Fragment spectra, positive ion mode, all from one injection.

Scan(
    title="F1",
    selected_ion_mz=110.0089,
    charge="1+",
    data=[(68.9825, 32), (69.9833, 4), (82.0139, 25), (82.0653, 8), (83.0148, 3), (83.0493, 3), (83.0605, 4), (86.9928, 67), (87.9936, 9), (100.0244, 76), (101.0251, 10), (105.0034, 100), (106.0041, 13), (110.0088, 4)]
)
Likely magnesium adduct ion: MgC3H4NO2+. RT 0.3 min.

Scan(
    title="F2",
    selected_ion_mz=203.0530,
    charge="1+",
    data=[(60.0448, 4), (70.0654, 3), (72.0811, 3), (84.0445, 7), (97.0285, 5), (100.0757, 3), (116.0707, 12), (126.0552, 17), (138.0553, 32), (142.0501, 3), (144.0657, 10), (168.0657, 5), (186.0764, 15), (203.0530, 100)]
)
Tentative composition C6H12NaO6+. A better scan would help confirm this. RT 0.3 min.

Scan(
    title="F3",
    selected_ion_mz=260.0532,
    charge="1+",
    data=[(70.0655, 10, "C4H8N+ (loss of C2H7O8P)"), (72.0811, 10, "C4H10N+ (loss of C2H5O8P)"), (84.0445, 8, "C4H6NO+ (loss of C2H9O7P)"), (84.0809, 100, "C5H10N+ (loss of CH5O8P)"), (86.0966, 45, "C5H12N+ (loss of CH3O8P)"), (100.0758, 8, "C5H10NO+ (loss of CH5O7P)"), (116.0708, 9, "C5H10NO2+ (loss of CH5O6P)"), (129.1025, 41), (130.0866, 42, "C6H12NO2+ (loss of H3O6P)"), (132.1021, 8), (144.1022, 9), (147.1130, 50), (213.1237, 32), (260.0533, 50, "C6H15NO8P+ precursor")]
)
Tentative composition C6H15NO8P+. A better scan would help confirm this. RT 0.3 min.

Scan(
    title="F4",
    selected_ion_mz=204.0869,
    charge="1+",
    data=[(60.0448, 14, "C2H6NO+ (loss of C6H8O4)"), (70.0654, 13, "C4H8N+ (loss of C4H6O5)"), (72.0811, 13, "C4H10N+ (loss of C4H4O5)"), (84.0445, 35, "C4H6NO+ (loss of C4H8O4)"), (98.0601, 12, "C5H8NO+ (loss of C3H6O4)"), (100.0757, 14, "C5H10NO+ (loss of C3H4O4)"), (116.0708, 21, "C5H10NO2+ (loss of C3H4O3)"), (126.0552, 48, "C6H8NO2+ (loss of C2H6O3)"), (130.0502, 13, "C5H8NO3+ (loss of C3H6O2)"), (138.0553, 100, "C7H8NO2+ (loss of CH6O3)"), (144.0657, 35, "C6H10NO3+ (loss of C2H4O2)"), (168.0657, 14, "C8H10NO3+ (loss of 2 H2O)"), (186.0764, 33, "C8H12NO4+ (loss of H2O)"), (204.0870, 15, "C8H14NO5+ precursor")]
)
Likely N-acetylglucosamine, CC(=O)NC1C(O)OC(CO)C(O)C1O or a close isomer (C8H15NO6, [M+H-H2O]+). RT 0.3 min.
Candidates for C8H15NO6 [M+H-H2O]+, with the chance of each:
- N-acetylglucosamine, CC(=O)NC1C(O)OC(CO)C(O)C1O, p=43%
- N-Acetyl-D-Mannosamine, CC(=O)NC(C=O)C(O)C(O)C(O)CO, p=5%
- CC(=O)NC1C(O)C(O)OC(CO)C1O, p=4%
- something else, p=48%

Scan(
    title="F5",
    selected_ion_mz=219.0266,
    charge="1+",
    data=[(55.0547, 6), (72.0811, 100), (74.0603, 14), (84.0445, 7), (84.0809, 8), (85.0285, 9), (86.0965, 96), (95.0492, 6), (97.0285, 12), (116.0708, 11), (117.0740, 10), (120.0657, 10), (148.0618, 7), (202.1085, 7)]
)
Low-mass fragments fit 97.0285 C5H5O2+, 95.0492 C6H7O+, 85.0285 C4H5O2+, 84.0445 C4H6NO+, 74.0603 C3H8NO+. No formula scored well. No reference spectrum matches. RT 0.3 min.

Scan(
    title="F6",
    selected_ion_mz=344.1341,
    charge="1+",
    data=[(70.0654, 13, "C4H8N+"), (97.0285, 15, "C5H5O2+"), (116.0707, 17, "C5H10NO2+"), (129.1025, 14), (136.0760, 28, "C8H10NO+"), (148.0759, 29, "C9H10NO+ (loss of C6H12O7)"), (165.0548, 37, "C9H9O3+ (loss of C6H13NO5)"), (175.1192, 16), (182.0815, 32, "C9H12NO3+ (loss of C6H10O5)"), (260.0918, 14, "C14H14NO4+ (loss of CH8O4)"), (280.1180, 44, "C14H18NO5+ (loss of CH2O2 + H2O)"), (308.1129, 70, "C15H18NO6+ (loss of 2 H2O)"), (326.1234, 100, "C15H20NO7+ (loss of H2O)"), (327.1270, 17)]
)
Likely N-Fructosyl tyrosine, O=C(O)C(Cc1ccc(O)cc1)NCC1(O)OC(CO)C(O)C1O or a close isomer (C15H21NO8, [M+H]+). RT 0.4 min.
Candidates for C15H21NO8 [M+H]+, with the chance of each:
- N-(1-deoxy-fructopyranos-1-yl)-tyrosine betaine, O=C(O)C(Cc1ccc(O)cc1)NCC1(O)OCC(O)C(O)C1O, p=18%
- N-Fructosyl tyrosine, O=C(O)C(Cc1ccc(O)cc1)NCC1(O)OC(CO)C(O)C1O, p=17%
- O=C(O)C(Cc1ccc(O)cc1)NCC(=O)C(O)C(O)C(O)CO, p=3%
- something else, p=62%

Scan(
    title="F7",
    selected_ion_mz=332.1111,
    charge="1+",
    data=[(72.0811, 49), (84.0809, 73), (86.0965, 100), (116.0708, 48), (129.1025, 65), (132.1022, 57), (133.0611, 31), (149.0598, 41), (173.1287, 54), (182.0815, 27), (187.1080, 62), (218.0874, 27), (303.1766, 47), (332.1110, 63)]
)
Low-mass fragments fit 173.1287 C8H17N2O2+, 132.1022 C6H14NO2+, 129.1025 C6H13N2O+, 116.0708 C5H10NO2+, 86.0965 C5H12N+, 84.0809 C5H10N+, 72.0811 C4H10N+. Commonly read as 86.0965 (leucine or isoleucine immonium), 84.0809 (lysine or pipecolate immonium), though other structures fit. No formula scored well. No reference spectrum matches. RT 0.4 min.

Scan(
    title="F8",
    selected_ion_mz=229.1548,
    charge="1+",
    data=[(58.0656, 1, "C3H8N+ (loss of C8H13NO3)"), (60.0812, 3, "C3H10N+ (loss of C8H11NO3)"), (70.0654, 7, "C4H8N+ (loss of C7H13NO3)"), (72.0810, 2, "C4H10N+ (loss of C7H11NO3)"), (84.0445, 2, "C4H6NO+ (loss of C7H15NO2)"), (100.0757, 10, "C5H10NO+ (loss of C6H11NO2)"), (114.0552, 1, "C5H8NO2+ (loss of C6H13NO)"), (114.0915, 1, "C6H12NO+ (loss of C5H9NO2)"), (118.0864, 1, "C5H12NO2+ (loss of C6H9NO)"), (124.0760, 1, "C7H10NO+ (loss of C4H11NO2)"), (142.0865, 12, "C7H12NO2+ (loss of C4H9NO)"), (183.1131, 2, "C9H15N2O2+ (loss of C2H6O)"), (211.1443, 1, "C11H19N2O2+ (loss of H2O)"), (229.1548, 100, "C11H21N2O3+ precursor")]
)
[M]+ of C11H21N2O3; best candidate, uncertain: Tmap, CC(C(=O)N1CCCC1C(=O)[O-])[N+](C)(C)C. Likely class: Carboxylic acids and derivatives. RT 0.4 min.
Candidates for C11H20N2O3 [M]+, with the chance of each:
- Tmap, CC(C(=O)N1CCCC1C(=O)[O-])[N+](C)(C)C, p=66%
- something else, p=34%

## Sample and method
Sample origin: Homo sapiens
Acquired on: Q Exactive
Study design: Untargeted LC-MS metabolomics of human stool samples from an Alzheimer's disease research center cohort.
Sample: material: stool
Dataset: U19 Stanford ADRC Samples
Accession: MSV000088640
